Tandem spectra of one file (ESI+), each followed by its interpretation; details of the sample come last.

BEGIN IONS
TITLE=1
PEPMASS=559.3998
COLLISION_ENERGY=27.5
55.055 228 C4H7+
67.055 931 C5H7+
69.071 241 C5H9+
79.055 864 C6H7+
81.071 894 C6H9+
91.055 604 C7H7+
93.071 999 C7H9+
95.086 583 C7H11+
105.070 491 C8H9+
107.086 321 C8H11+
119.086 331 C9H11+
147.117 426 C11H15+
171.117 228 C13H15+
207.138 340 C13H19O2+
281.175 490 C16H25O4+
335.258 713 C21H35O3+
541.390 982 C34H53O5+
559.393 341
END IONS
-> Ion formula probably C34H55O6+. Estimated probability 0.81.

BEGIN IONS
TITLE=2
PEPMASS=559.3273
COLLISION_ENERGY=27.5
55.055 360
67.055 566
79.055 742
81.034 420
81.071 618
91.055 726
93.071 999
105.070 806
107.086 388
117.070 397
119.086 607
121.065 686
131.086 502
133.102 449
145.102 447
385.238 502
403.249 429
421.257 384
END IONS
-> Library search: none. No formula scored well. By mass alone: 145.102 C11H13+, 133.102 C10H13+, 131.086 C10H11+, 121.065 C8H9O+, 119.086 C9H11+, 117.070 C9H9+, 107.086 C8H11+, 105.070 C8H9+, 93.071 C7H9+, 91.055 C7H7+, 81.034 C5H5O+. Possible markers: 91.055 (benzyl or tropylium).

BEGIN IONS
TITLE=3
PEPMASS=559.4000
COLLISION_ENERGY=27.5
67.055 994 C5H7+
69.071 257 C5H9+
79.055 852 C6H7+
81.071 999 C6H9+
91.055 721 C7H7+
93.071 860 C7H9+
95.086 644 C7H11+
105.070 513 C8H9+
107.086 320 C8H11+
119.086 257 C9H11+
121.102 247 C9H13+
147.117 308 C11H15+
171.117 302 C13H15+
281.175 490 C16H25O4+
335.258 535 C21H35O3+
527.371 329
541.390 877 C34H53O5+
559.406 255 C34H55O6+ precursor
END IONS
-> Ion formula probably C34H55O6+. Estimated probability 0.81.

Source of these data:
Species named by the depositors: Osmanthus fragrans
Mass spectrometer: Q Exactive
Study: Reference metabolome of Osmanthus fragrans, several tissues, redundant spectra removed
